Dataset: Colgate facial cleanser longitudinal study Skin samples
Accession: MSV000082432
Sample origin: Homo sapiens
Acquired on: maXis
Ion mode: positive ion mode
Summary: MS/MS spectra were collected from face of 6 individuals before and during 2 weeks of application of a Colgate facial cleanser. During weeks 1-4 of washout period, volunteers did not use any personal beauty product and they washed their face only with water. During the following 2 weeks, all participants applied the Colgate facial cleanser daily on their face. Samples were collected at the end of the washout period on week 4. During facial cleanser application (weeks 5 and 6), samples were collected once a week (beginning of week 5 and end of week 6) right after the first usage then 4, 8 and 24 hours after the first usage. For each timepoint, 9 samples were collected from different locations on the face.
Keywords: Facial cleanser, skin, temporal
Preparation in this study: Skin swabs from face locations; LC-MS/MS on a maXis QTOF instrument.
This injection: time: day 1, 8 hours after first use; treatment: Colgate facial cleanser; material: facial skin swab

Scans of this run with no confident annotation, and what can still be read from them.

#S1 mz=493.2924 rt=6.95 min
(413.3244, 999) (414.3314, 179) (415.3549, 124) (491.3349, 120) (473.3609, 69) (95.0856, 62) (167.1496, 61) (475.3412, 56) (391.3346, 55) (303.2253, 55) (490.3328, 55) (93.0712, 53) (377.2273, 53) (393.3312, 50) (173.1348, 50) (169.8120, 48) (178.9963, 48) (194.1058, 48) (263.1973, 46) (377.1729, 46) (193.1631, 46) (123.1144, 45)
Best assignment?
Best ion formula, uncertain: C24H46O8P+.
Fragment ions: 95.0856: C7H11+; 263.1973: C17H27O2+; 377.1729: C17H30O7P+; 377.2273: C22H33O5+; 413.3244: C24H45O5+

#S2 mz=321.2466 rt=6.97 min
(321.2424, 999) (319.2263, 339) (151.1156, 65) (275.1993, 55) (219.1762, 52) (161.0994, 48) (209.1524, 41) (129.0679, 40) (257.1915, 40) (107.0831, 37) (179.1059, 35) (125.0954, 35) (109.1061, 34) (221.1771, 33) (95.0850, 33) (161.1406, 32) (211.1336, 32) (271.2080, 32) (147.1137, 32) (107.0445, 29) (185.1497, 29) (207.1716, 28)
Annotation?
By mass alone: 95.0850 C7H11+.

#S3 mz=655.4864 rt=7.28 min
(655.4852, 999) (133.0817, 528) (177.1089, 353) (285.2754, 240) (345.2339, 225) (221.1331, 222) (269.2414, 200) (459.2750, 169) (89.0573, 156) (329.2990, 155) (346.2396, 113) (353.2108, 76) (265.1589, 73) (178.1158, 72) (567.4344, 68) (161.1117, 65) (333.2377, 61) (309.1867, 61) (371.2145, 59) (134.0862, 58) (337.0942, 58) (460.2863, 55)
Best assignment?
Best ion formula, uncertain: C39H68NaO6+. The call may need more than this one scan.
